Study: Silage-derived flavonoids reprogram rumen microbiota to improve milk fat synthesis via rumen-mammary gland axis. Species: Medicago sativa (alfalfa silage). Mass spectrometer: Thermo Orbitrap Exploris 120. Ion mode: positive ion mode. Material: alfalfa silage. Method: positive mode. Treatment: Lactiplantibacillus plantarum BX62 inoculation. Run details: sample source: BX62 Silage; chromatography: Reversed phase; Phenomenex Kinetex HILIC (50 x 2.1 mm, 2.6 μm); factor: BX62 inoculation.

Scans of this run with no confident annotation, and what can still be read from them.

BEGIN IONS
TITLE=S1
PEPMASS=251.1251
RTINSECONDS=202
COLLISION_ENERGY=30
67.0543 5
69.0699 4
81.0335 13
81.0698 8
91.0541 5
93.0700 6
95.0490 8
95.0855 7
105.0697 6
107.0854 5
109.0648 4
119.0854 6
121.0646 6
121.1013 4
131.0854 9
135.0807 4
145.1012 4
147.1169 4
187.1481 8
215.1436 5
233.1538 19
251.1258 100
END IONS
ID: Low-mass fragments fit 121.1013 C9H13+, 109.0648 C7H9O+, 107.0854 C8H11+, 95.0855 C7H11+, 95.0490 C6H7O+, 93.0700 C7H9+, 81.0698 C6H9+, 81.0335 C5H5O+, 69.0699 C5H9+, 67.0543 C5H7+. The spectrum may be mixed.

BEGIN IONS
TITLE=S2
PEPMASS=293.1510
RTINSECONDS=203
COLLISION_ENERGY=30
67.0543 23 C5H7+
69.0699 35 C5H9+
81.0698 64 C6H9+
93.0698 31 C7H9+
95.0853 35 C7H11+
105.0700 27 C8H9+
107.0854 43 C8H11+
109.0647 40 C7H9O+
119.0855 26 C9H11+
121.0650 28 C8H9O+
121.1012 22 C9H13+
123.0805 24 C8H11O+
131.0855 23 C10H11+
133.1012 30 C10H13+
137.0962 41 C9H13O+
145.1015 22 C11H13+
147.1167 22 C11H15+
149.0961 23 C10H13O+
223.1302 38
230.2384 27
274.1882 33
275.1998 100
END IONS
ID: Composition C15H26KO3+; not identified further. Another ion of the same compound would help confirm this. Estimated probability 0.91. The spectrum may be mixed.

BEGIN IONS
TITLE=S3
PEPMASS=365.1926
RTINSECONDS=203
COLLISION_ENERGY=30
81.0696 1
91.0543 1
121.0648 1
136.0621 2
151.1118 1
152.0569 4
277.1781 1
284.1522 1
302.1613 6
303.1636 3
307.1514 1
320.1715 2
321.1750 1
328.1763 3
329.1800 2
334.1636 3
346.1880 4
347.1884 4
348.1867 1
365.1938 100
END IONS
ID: Ion formula probably C18H30NaO6+. Another ion of the same compound would help confirm this.

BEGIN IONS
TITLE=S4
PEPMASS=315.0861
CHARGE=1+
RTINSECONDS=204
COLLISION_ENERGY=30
255.0656 2 C15H11O4+
259.0976 1
283.0605 2 C16H11O5+
299.0549 1 C16H11O6+
300.0626 10 C16H12O6+•
301.0676 1
315.0861 100 C17H15O6+ precursor
END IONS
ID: Likely Odoratin, COc1ccc(-c2coc3cc(O)c(OC)cc3c2=O)cc1O or a close isomer (C17H14O6, [M+H]+). Likely class: Isoflavonoids. Estimated probability 0.88.
Ranked candidates for C17H14O6 [M+H]+: 7,3'-Di-O-methylorobol, COc1cc(O)c2c(=O)c(-c3ccc(O)c(OC)c3)coc2c1, p=21%; Odoratin, COc1ccc(-c2coc3cc(O)c(OC)cc3c2=O)cc1O, p=8%; something else, p=71%

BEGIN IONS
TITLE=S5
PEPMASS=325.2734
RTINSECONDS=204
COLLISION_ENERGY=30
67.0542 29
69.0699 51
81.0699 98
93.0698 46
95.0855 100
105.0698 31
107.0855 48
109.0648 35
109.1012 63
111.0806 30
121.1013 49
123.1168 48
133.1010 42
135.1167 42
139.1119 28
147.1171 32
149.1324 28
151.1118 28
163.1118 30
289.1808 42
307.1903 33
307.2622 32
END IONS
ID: Losses from the precursor: H2O to 307.2622. Low-mass fragments fit 151.1118 C10H15O+, 149.1324 C11H17+, 139.1119 C9H15O+, 135.1167 C10H15+, 123.1168 C9H15+, 121.1013 C9H13+, 111.0806 C7H11O+, 109.1012 C8H13+, 109.0648 C7H9O+, 107.0855 C8H11+, 105.0698 C8H9+, 95.0855 C7H11+, 93.0698 C7H9+, 81.0699 C6H9+, 69.0699 C5H9+, 67.0542 C5H7+. The spectrum may be mixed.

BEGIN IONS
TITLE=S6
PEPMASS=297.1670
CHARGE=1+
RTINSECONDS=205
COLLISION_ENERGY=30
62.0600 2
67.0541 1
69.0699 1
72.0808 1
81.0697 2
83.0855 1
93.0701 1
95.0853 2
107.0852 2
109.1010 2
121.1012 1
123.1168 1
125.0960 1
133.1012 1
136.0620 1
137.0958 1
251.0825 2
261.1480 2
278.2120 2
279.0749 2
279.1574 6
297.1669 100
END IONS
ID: Losses from the precursor: H2O to 279.1574. Low-mass fragments fit 136.0620 C5H6N5+, 133.1012 C10H13+, 125.0960 C8H13O+, 123.1168 C9H15+, 121.1012 C9H13+, 109.1010 C8H13+, 107.0852 C8H11+, 95.0853 C7H11+, 93.0701 C7H9+, 83.0855 C6H11+, 81.0697 C6H9+, 72.0808 C4H10N+, 69.0699 C5H9+, 67.0541 C5H7+, 62.0600 C2H8NO+.

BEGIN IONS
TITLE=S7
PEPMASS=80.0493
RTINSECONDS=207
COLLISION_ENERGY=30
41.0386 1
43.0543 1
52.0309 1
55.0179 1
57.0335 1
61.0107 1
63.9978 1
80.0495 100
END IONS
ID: Ion formula probably C5H6N+.

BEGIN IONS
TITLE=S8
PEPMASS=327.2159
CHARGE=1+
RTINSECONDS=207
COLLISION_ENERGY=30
67.0543 4 C5H7+
69.0699 5 C5H9+
81.0699 11 C6H9+
85.0647 5 C5H9O+
93.0699 5 C7H9+
95.0855 9 C7H11+
99.0804 7 C6H11O+
107.0855 6 C8H11+
109.0648 4 C7H9O+
109.1010 6 C8H13+
121.1011 5 C9H13+
123.0805 8 C8H11O+
125.0961 5 C8H13O+
133.1012 5 C10H13+
135.1170 4 C10H15+
136.0619 17
149.0963 5 C10H13O+
175.1480 8 C13H19+
273.1850 7 C18H25O2+
291.1957 30 C18H27O3+
295.1515 32
327.2145 100 C18H31O5+ precursor
END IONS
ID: C18H31O5+; most likely C18H30O5 as [M+H]+. No structure assigned. A better scan would help confirm this. Estimated probability 0.75.

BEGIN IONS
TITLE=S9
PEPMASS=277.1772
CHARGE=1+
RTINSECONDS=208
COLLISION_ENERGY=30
55.0544 1 C4H7+
67.0543 1 C5H7+
69.0699 1 C5H9+
79.0543 1 C6H7+
81.0700 2 C6H9+
93.0699 1 C7H9+
95.0855 2 C7H11+
100.0756 1
107.0854 2 C8H11+
109.1014 1 C8H13+
119.0859 1 C9H11+
121.1015 2 C9H13+
123.1170 1 C9H15+
133.1014 1 C10H13+
135.1171 2 C10H15+
147.1172 1 C11H15+
149.1331 1 C11H17+
160.1117 2
161.1156 1
245.1157 1
259.1321 1
277.1778 100 C15H26NaO3+ precursor
END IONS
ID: Ion formula probably C15H26NaO3+. Estimated probability 0.74.

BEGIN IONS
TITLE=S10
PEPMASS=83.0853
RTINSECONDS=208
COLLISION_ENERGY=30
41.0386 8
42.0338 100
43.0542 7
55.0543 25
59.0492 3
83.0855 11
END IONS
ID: Composition C6H11+; not identified further. Much of the strong signal is not assigned to this ion.

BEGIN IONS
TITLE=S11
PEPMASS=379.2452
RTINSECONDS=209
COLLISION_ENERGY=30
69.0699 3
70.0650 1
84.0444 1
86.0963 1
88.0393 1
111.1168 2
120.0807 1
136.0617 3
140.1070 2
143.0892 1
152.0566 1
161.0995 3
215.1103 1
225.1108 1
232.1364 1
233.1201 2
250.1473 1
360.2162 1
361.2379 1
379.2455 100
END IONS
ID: Low-mass fragments fit 140.1070 C8H14NO+, 136.0617 C5H6N5+, 120.0807 C8H10N+, 111.1168 C8H15+, 88.0393 C3H6NO2+, 86.0963 C5H12N+, 84.0444 C4H6NO+, 70.0650 C4H8N+, 69.0699 C5H9+.

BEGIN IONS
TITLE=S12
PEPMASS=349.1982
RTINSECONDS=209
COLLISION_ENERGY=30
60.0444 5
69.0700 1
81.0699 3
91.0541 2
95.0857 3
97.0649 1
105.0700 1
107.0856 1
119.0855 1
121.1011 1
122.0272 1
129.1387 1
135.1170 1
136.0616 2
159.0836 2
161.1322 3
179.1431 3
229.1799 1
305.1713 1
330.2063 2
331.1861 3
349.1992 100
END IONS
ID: Low-mass fragments fit 161.1322 C12H17+, 136.0616 C5H6N5+, 135.1170 C10H15+, 129.1387 C7H17N2+, 121.1011 C9H13+, 119.0855 C9H11+, 107.0856 C8H11+, 105.0700 C8H9+, 97.0649 C6H9O+, 95.0857 C7H11+, 91.0541 C7H7+, 81.0699 C6H9+, 69.0700 C5H9+, 60.0444 C2H6NO+.

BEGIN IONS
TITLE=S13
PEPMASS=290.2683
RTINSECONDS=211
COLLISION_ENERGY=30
67.0542 5 C5H7+
69.0699 7 C5H9+
81.0698 17 C6H9+
83.0855 5 C6H11+
88.0757 5
93.0697 5 C7H9+
95.0854 14 C7H11+
107.0856 8 C8H11+
109.0645 6 C7H9O+
109.1012 11 C8H13+
119.0856 6 C9H11+
121.1011 7 C9H13+
123.1169 8 C9H15+
131.0855 5
135.0805 7
135.1168 5 C10H15+
145.1012 6
149.0965 6
149.1325 5 C11H17+
228.2321 34 C14H30NO+
273.1849 16
290.2692 100 C16H36NO3+ precursor
END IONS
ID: Ion formula probably C16H36NO3+. Estimated probability 0.80.

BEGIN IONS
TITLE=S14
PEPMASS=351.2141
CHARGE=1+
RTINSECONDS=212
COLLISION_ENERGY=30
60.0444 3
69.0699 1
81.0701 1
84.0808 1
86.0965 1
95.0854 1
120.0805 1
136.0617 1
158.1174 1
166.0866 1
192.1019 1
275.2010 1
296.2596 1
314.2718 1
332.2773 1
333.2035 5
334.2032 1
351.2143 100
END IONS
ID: Losses from the precursor: H2O to 333.2035. Low-mass fragments fit 158.1174 C8H16NO2+, 136.0617 C5H6N5+, 120.0805 C8H10N+, 95.0854 C7H11+, 86.0965 C5H12N+, 84.0808 C5H10N+, 81.0701 C6H9+, 69.0699 C5H9+, 60.0444 C2H6NO+. Formula candidates: C16H27N6O3+ 0.49.

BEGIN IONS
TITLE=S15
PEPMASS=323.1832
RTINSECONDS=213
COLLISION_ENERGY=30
69.0699 4 C5H9+
81.0699 7 C6H9+
85.0649 2 C5H9O+
93.0699 3 C7H9+
95.0854 5 C7H11+
107.0855 3 C8H11+
109.0648 2 C7H9O+
109.1012 4 C8H13+
119.0855 2 C9H11+
121.1012 4 C9H13+
123.1166 4 C9H15+
133.1015 2 C10H13+
135.1165 2 C10H15+
137.1325 3 C10H17+
139.1118 5 C9H15O+
147.1172 2 C11H15+
149.1324 4 C11H17+
151.1118 7 C10H15O+
177.0547 4
305.1730 6 C16H26NaO4+
305.2465 5
323.1823 100 C16H28NaO5+ precursor
END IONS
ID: C16H28NaO5+; most likely C16H28O5 as [M+Na]+. No structure assigned. Estimated probability 0.77.

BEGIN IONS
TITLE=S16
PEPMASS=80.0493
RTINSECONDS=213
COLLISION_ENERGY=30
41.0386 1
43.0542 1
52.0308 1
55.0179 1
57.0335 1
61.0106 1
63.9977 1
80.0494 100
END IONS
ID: Ion formula probably C5H6N+.

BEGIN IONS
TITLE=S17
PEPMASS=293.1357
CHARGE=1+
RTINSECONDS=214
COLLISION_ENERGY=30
67.0543 5 C5H7+
69.0699 6 C5H9+
81.0699 9 C6H9+
93.0699 6 C7H9+
95.0854 10 C7H11+
105.0700 4 C8H9+
107.0855 7 C8H11+
109.0649 4 C7H9O+
109.1011 5 C8H13+
119.0854 5 C9H11+
121.1011 6 C9H13+
123.0806 4 C8H11O+
133.1012 5 C10H13+
135.1167 4 C10H15+
145.1015 4 C11H13+
147.1171 6 C11H15+
149.0963 4 C10H13O+
151.1121 3 C10H15O+
159.1167 3 C12H15+
257.1896 4
275.2004 36
293.1360 100 C14H22NaO5+ precursor
END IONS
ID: Ion formula probably C14H22NaO5+. Estimated probability 0.56.

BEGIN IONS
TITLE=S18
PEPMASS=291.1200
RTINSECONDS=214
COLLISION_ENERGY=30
67.0542 8 C5H7+
69.0699 22 C5H9+
81.0698 31 C6H9+
83.0855 10 C6H11+
93.0698 13 C7H9+
95.0854 27 C7H11+
107.0855 15 C8H11+
109.0648 8 C7H9O+
109.1012 18 C8H13+
119.0854 13 C9H11+
121.1011 13 C9H13+
123.1168 14 C9H15+
135.0805 11 C9H11O+
135.1167 11 C10H15+
145.1013 11 C11H13+
147.0804 8 C10H11O+
147.1167 8 C11H15+
149.0961 9 C10H13O+
149.1324 10 C11H17+
228.2321 13
273.1848 29
291.1209 100 C14H20NaO5+ precursor
END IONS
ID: C14H20NaO5+; most likely C14H20O5 as [M+Na]+. No structure assigned. Estimated probability 0.77. The spectrum may be mixed.

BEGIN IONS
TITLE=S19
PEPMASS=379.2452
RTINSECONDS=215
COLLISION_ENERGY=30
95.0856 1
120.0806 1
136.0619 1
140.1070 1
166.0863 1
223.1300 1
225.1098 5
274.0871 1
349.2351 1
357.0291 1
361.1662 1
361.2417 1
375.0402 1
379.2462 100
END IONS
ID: Losses from the precursor: CH2O to 349.2351. Low-mass fragments fit 166.0863 C9H12NO2+, 140.1070 C8H14NO+, 136.0619 C5H6N5+, 120.0806 C8H10N+, 95.0856 C7H11+. Formula candidates: C18H31N6O3+ 0.21.

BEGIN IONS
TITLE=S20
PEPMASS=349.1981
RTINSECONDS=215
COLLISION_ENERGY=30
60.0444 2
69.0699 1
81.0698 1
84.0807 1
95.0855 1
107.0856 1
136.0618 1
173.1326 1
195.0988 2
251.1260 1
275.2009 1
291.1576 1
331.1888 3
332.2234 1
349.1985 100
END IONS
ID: Losses from the precursor: H2O to 331.1888. Low-mass fragments fit 173.1326 C13H17+, 136.0618 C5H6N5+, 107.0856 C8H11+, 95.0855 C7H11+, 84.0807 C5H10N+, 81.0698 C6H9+, 69.0699 C5H9+, 60.0444 C2H6NO+.

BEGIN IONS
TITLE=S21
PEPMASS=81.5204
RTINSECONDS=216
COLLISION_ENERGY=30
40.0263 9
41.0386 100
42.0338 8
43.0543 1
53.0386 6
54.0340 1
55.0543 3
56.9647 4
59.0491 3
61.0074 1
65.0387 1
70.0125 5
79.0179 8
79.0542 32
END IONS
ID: Not annotated. The spectrum may be mixed.

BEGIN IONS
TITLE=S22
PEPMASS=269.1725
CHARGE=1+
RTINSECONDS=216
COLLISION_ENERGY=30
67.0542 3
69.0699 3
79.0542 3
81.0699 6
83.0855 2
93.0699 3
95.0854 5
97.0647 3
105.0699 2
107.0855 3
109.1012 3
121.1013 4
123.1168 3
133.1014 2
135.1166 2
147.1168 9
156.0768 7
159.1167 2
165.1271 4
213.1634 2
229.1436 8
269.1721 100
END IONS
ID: Low-mass fragments fit 165.1271 C11H17O+, 156.0768 C6H10N3O2+, 135.1166 C10H15+, 83.0855 C6H11+, 69.0699 C5H9+, 67.0542 C5H7+.
